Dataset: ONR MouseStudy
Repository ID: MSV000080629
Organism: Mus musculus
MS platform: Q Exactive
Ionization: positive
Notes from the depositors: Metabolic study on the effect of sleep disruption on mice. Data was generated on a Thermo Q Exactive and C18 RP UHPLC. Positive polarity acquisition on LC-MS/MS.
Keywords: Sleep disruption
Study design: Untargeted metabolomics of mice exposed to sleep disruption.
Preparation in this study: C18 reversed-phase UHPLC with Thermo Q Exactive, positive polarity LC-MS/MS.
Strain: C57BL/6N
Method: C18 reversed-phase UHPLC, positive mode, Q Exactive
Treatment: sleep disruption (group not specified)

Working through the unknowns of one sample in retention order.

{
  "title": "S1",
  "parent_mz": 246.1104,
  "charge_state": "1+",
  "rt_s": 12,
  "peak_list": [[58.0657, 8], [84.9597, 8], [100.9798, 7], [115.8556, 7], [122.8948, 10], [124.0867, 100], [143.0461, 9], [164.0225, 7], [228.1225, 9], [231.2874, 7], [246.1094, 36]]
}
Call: Best ion formula, uncertain: C12H17NNaO3+. This ion alone may not settle the call.
Assigned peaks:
  m/z 58.0657 C3H8N+ loss of C9H9NaO3
  m/z 143.0461 C8H8NaO+ loss of C4H9NO2
  m/z 246.1094 C12H17NNaO3+ (precursor)

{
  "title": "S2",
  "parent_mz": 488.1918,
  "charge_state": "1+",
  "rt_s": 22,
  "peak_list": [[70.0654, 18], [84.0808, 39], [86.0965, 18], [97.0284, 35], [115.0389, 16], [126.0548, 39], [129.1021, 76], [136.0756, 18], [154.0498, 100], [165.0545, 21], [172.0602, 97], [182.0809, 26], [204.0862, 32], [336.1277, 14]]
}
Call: Small ions: 115.0389 C5H7O3+, 86.0965 C5H12N+, 84.0808 C5H10N+, 70.0654 C4H8N+.

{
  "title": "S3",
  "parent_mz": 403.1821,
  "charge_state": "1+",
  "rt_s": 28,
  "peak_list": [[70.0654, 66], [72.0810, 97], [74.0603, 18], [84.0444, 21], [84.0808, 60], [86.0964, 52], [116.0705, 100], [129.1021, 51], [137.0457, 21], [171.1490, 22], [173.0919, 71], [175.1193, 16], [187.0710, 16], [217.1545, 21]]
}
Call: Tentative formulas, best first: C16H27N4O8+ (100% of fragment height). Small ions: 116.0705 C5H10NO2+, 86.0964 C5H12N+, 84.0808 C5H10N+, 84.0444 C4H6NO+, 74.0603 C3H8NO+, 72.0810 C4H10N+, 70.0654 C4H8N+.

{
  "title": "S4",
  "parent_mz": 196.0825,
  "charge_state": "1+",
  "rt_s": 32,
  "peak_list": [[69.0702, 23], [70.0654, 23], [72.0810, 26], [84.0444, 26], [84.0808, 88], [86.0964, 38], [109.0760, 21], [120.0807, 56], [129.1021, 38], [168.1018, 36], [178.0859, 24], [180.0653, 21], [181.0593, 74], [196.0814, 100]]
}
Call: Small ions: 120.0807 C8H10N+.

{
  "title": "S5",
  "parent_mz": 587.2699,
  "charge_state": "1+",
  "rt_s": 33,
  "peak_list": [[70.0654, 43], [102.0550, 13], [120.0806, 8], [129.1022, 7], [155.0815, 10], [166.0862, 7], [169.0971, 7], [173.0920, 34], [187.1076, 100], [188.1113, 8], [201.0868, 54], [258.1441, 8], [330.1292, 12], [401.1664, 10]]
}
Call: Small ions: 120.0806 C8H10N+, 102.0550 C4H8NO2+, 70.0654 C4H8N+.

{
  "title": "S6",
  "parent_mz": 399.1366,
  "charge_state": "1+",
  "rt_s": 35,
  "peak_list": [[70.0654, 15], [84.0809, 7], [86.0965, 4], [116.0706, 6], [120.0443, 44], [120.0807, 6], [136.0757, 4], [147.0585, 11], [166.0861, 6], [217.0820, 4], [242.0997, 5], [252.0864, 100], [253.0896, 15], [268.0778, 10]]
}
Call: Small ions: 120.0807 C8H10N+, 116.0706 C5H10NO2+, 84.0809 C5H10N+, 70.0654 C4H8N+.

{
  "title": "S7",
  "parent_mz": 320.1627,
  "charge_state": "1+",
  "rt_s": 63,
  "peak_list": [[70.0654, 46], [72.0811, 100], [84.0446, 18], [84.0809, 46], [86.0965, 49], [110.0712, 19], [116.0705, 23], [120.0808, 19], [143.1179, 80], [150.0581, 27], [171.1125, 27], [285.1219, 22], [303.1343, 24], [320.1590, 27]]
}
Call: Likely formula C13H25N3O4S ([M+H]+, ion C13H26N3O4S+).
Assigned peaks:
  m/z 70.0654 C4H8N+
  m/z 72.0811 C4H10N+
  m/z 84.0446 C4H6NO+
  m/z 84.0809 C5H10N+
  m/z 86.0965 C5H12N+
  m/z 110.0712 C5H8N3+
  m/z 116.0705 C5H10NO2+
  m/z 120.0808 C8H10N+
  m/z 143.1179 C7H15N2O+ loss of C6H11NO3S
  m/z 150.0581 C5H12NO2S+ loss of C8H14N2O2
  m/z 171.1125 C8H15N2O2+ loss of C5H11NO2S
Chance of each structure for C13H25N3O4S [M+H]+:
  Val-Ala-Met, CSCCC(NC(=O)C(C)NC(=O)C(N)C(C)C)C(=O)O, p=28%
  not listed, p=72%

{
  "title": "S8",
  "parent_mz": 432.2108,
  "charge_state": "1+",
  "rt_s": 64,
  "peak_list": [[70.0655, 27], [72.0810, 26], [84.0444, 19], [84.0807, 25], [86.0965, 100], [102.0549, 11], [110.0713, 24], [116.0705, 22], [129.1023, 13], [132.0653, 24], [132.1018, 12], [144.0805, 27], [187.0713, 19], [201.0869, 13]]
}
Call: Small ions: 144.0805 C10H10N+, 132.0653 C5H10NO3+, 116.0705 C5H10NO2+, 102.0549 C4H8NO2+, 86.0965 C5H12N+, 84.0807 C5H10N+, 84.0444 C4H6NO+, 72.0810 C4H10N+, 70.0655 C4H8N+.
